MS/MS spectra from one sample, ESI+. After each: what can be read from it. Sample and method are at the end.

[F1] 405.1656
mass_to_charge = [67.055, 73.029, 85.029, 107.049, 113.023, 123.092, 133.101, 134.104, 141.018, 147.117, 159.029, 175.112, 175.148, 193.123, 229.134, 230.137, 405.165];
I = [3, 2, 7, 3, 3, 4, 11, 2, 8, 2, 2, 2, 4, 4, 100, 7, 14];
annotation = ["", "", "C4H5O2+", "", "", "", "C10H13+", "", "C6H5O4+", "", "", "", "C13H19+", "", "C14H17N2O+", "", "C20H25N2O7+ (precursor)"]
Interpretation: Best ion formula, uncertain: C20H25N2O7+. Confidence 0.50. RT 3.1 min.

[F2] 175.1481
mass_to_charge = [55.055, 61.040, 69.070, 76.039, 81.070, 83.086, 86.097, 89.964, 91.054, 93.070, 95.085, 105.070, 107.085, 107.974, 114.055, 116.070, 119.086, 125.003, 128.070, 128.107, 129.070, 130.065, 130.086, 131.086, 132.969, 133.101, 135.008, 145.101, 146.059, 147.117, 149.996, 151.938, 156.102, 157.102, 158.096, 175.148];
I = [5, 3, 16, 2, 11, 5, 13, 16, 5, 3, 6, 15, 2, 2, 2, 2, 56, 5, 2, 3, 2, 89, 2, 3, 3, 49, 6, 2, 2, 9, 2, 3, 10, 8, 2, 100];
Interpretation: Mass differences fit C2H4 to 147.117, C3H6 to 133.101, C4H8 to 119.086. Small ions: 147.117 C11H15+, 133.101 C10H13+, 119.086 C9H11+, 105.070 C8H9+, 95.085 C7H11+, 91.054 C7H7+, 83.086 C6H11+, 81.070 C6H9+, 69.070 C5H9+, 55.055 C4H7+. Formula: undetermined. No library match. RT 3.1 min.

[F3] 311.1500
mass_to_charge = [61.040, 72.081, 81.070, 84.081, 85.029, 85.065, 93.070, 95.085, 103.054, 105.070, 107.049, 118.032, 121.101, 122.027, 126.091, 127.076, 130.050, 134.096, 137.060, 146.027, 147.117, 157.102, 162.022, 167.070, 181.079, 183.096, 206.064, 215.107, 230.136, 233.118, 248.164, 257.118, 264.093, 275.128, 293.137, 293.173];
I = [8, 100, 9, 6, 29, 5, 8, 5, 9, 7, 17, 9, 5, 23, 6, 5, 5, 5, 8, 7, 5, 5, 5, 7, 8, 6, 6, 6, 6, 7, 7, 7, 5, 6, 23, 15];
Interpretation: Small ions: 147.117 C11H15+, 134.096 C9H12N+, 130.050 C5H8NO3+, 127.076 C7H11O2+, 126.091 C7H12NO+, 105.070 C8H9+, 103.054 C8H7+, 93.070 C7H9+, 85.029 C4H5O2+, 84.081 C5H10N+, 81.070 C6H9+, 72.081 C4H10N+. Formula: undetermined. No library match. RT 3.1 min.

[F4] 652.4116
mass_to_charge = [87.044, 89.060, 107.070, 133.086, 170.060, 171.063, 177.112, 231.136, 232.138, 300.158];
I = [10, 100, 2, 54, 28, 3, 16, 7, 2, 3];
annotation = ["C4H7O2+", "C4H9O2+", "", "C6H13O3+", "C11H8NO+", "", "C8H17O4+", "", "", ""]
Interpretation: Best ion formula, uncertain: C28H62NO15+. Likely class: Organooxygen compounds. Confidence 0.90. RT 3.1 min.

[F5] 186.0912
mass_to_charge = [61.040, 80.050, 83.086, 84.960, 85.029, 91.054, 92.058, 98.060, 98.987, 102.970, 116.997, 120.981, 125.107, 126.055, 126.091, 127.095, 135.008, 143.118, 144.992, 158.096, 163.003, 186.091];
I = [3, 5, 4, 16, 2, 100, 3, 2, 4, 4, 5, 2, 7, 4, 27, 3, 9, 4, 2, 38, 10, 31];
annotation = ["", "C5H6N+", "", "", "", "C7H7+ loss of C5H5NO", "", "", "", "", "", "", "", "", "", "", "", "", "", "C11H12N+ loss of CO", "", "C12H12NO+ (precursor)"]
Interpretation: Likely formula C12H11NO ([M+H]+, ion C12H12NO+). This scan alone may not settle the call. Confidence 0.79. RT 3.2 min.

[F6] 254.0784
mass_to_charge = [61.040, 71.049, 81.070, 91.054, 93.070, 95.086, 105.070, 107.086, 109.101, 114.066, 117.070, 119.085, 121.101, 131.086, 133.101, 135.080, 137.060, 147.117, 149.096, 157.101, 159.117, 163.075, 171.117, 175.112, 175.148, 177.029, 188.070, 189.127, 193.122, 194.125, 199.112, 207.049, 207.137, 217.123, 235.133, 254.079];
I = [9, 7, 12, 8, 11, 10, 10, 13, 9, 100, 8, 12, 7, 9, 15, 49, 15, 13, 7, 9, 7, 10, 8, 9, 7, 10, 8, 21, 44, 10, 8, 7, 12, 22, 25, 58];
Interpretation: Composition C13H13NNaO3+; not identified further. Another ion of the same compound would help confirm this. RT 3.2 min.

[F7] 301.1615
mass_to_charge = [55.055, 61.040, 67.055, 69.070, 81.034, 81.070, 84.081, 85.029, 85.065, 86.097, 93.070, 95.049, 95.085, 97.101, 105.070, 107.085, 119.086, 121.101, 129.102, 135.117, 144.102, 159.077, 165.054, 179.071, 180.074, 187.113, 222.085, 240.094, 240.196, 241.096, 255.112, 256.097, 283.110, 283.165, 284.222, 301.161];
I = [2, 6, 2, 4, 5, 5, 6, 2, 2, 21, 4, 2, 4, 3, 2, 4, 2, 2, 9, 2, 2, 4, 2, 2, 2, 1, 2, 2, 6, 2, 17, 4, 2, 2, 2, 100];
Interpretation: Small ions: 135.117 C10H15+, 121.101 C9H13+, 119.086 C9H11+, 107.085 C8H11+, 105.070 C8H9+, 97.101 C7H13+, 95.085 C7H11+, 93.070 C7H9+, 86.097 C5H12N+, 85.065 C5H9O+, 85.029 C4H5O2+, 84.081 C5H10N+, 81.070 C6H9+, 81.034 C5H5O+, 69.070 C5H9+, 67.055 C5H7+, 55.055 C4H7+. Often a marker: 86.097 (leucine or isoleucine immonium), 84.081 (lysine or pipecolate immonium); isomers are possible. Formula: undetermined. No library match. RT 3.2 min.

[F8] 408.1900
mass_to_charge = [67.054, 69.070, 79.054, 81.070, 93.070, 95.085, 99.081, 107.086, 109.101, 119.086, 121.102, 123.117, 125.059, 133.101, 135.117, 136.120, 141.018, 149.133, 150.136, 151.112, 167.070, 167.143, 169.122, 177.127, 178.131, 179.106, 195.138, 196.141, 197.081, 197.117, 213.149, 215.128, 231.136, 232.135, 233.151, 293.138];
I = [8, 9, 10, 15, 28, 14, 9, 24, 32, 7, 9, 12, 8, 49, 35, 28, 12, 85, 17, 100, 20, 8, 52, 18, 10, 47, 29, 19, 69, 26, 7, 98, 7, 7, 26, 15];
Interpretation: Small ions: 151.112 C10H15O+, 149.133 C11H17+, 135.117 C10H15+, 133.101 C10H13+, 123.117 C9H15+, 121.102 C9H13+, 119.086 C9H11+, 109.101 C8H13+, 107.086 C8H11+, 99.081 C6H11O+, 95.085 C7H11+, 93.070 C7H9+, 81.070 C6H9+, 79.054 C6H7+, 69.070 C5H9+, 67.054 C5H7+. Formula: undetermined. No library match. RT 3.3 min.

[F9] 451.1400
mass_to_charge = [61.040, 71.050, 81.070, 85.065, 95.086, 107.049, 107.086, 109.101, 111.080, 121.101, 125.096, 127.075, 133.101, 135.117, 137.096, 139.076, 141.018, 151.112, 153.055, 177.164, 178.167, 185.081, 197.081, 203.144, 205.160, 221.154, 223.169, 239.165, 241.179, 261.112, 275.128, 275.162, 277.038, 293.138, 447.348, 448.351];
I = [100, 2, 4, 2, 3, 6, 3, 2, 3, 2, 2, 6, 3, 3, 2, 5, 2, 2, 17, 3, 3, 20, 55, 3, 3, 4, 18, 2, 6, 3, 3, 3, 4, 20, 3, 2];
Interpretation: Small ions: 153.055 C8H9O3+, 107.049 C7H7O+. Formula: undetermined. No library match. RT 3.4 min.

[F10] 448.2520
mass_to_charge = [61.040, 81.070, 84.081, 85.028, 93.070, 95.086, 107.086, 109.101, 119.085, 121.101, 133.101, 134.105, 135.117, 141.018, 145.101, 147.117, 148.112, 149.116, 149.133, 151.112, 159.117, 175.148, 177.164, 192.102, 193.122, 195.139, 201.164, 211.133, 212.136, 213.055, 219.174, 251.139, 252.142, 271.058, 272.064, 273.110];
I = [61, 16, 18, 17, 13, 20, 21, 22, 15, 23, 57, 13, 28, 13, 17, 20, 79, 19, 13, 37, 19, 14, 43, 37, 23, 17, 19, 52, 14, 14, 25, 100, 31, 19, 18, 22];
annotation = ["", "C6H9+", "", "C4H5O2+", "C7H9+", "C7H11+", "C8H11+", "C8H13+", "C9H11+", "C9H13+", "C10H13+", "", "C10H15+", "C6H5O4+", "C11H13+", "C11H15+", "", "", "C11H17+", "C10H15O+", "C12H15+", "C13H19+", "C13H21+", "C11H14NO2+", "C12H17O2+", "C12H19O2+", "C15H21+", "C12H19O3+", "", "C13H9O3+", "C15H23O+", "", "", "", "", ""]
Interpretation: Best ion formula, uncertain: C21H38NO9+. This scan alone may not settle the call. Confidence 0.79. RT 3.4 min.

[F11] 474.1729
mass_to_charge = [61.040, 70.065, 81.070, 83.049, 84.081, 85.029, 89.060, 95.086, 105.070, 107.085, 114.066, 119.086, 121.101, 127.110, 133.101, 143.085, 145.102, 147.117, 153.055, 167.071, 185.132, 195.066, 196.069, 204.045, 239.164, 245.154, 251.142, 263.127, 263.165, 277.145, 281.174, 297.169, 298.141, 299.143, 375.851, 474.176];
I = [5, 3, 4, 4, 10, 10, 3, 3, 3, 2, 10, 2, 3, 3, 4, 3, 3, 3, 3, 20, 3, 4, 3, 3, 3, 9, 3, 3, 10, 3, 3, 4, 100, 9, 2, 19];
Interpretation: Mass differences fit C6H8O6 to 298.141. Small ions: 85.029 C4H5O2+, 84.081 C5H10N+. Formula: undetermined. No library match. RT 3.4 min.

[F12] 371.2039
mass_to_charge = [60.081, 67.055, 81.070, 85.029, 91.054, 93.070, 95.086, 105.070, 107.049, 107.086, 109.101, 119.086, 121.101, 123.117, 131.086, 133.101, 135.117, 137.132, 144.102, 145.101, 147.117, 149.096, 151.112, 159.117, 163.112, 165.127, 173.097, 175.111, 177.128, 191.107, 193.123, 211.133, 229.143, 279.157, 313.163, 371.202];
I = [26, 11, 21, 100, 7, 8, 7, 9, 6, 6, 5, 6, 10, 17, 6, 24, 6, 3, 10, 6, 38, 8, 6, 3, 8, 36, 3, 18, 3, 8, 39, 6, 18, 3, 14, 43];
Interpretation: Small ions: 165.127 C11H17O+, 151.112 C10H15O+, 149.096 C10H13O+, 147.117 C11H15+, 145.101 C11H13+, 144.102 C7H14NO2+, 135.117 C10H15+, 133.101 C10H13+, 131.086 C10H11+, 123.117 C9H15+, 121.101 C9H13+, 119.086 C9H11+, 107.086 C8H11+, 107.049 C7H7O+, 105.070 C8H9+, 95.086 C7H11+, 93.070 C7H9+, 91.054 C7H7+, 85.029 C4H5O2+, 81.070 C6H9+, 67.055 C5H7+, 60.081 C3H10N+. Often a marker: 85.029 (the acylcarnitine marker); isomers are possible. Formula: undetermined. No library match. RT 3.5 min.

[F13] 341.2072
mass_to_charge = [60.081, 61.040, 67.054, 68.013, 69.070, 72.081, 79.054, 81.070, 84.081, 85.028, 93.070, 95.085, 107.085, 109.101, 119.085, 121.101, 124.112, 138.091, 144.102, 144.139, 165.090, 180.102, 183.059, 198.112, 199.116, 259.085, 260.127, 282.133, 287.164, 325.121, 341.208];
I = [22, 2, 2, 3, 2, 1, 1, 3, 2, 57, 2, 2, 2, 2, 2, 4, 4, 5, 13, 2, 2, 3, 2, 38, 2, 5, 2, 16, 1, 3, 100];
annotation = ["C3H10N+", "", "", "C3H2NO+", "", "", "", "C6H9+", "", "C4H5O2+", "", "", "", "", "", "C9H13+", "C8H14N+", "C8H12NO+", "C7H14NO2+", "", "", "C10H14NO2+", "", "C10H16NO3+", "", "", "", "C14H20NO5+ loss of C3H9N", "", "", "C17H29N2O5+ (precursor)"]
Interpretation: Likely formula C17H28N2O5 ([M+H]+, ion C17H29N2O5+). Confidence 0.73. RT 3.6 min.

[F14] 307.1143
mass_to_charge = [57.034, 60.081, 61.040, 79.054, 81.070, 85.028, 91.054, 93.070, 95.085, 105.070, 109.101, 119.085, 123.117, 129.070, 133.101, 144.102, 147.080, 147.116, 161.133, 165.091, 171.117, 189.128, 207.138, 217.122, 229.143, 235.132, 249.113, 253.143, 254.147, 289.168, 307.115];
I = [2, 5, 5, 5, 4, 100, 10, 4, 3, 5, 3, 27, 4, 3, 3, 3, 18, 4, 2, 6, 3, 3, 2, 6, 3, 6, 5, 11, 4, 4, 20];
annotation = ["", "", "", "C6H7+", "C6H9+", "C4H5O2+", "C7H7+", "C7H9+", "", "C8H9+", "", "C9H11+", "", "", "", "", "C10H11O+", "C11H15+", "", "C10H13O2+", "", "", "", "", "", "", "C14H17O4+ loss of H3NaO2", "", "", "", "C14H20NaO6+ (precursor)"]
Interpretation: Best ion formula, uncertain: C14H20NaO6+. Confidence 0.63. RT 3.6 min.

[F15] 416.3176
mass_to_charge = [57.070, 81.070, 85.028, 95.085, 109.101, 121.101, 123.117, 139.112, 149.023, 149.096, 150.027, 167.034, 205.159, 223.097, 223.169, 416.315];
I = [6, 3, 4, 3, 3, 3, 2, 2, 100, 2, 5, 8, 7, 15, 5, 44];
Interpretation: Small ions: 57.070 C4H9+. Candidate ion formulas, none certain: C23H46NO3S+ 0.11. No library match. RT 3.8 min.

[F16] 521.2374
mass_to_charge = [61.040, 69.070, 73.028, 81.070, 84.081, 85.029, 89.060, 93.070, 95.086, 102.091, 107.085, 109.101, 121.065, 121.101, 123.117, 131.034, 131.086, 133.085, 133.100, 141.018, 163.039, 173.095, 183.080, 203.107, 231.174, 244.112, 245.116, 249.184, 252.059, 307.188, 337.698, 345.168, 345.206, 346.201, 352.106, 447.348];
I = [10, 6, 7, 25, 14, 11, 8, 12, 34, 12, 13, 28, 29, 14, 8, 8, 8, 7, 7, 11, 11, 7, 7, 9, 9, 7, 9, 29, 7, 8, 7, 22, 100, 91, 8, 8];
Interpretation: Mass differences fit C6H8O6 to 345.206. Small ions: 131.086 C10H11+, 123.117 C9H15+, 121.101 C9H13+, 121.065 C8H9O+, 109.101 C8H13+, 107.085 C8H11+, 95.086 C7H11+, 93.070 C7H9+, 89.060 C4H9O2+, 85.029 C4H5O2+, 84.081 C5H10N+, 81.070 C6H9+, 73.028 C3H5O2+, 69.070 C5H9+. Formula: undetermined. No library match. RT 3.8 min.

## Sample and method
Source: Homo sapiens
Instrument: Q Exactive
Preparation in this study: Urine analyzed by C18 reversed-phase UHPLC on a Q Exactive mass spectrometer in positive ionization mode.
Method: C18 RP-UHPLC positive mode, Q Exactive
Clinical group: type 1 diabetes
Material: urine
Project: SEED Grants - - Urine
MassIVE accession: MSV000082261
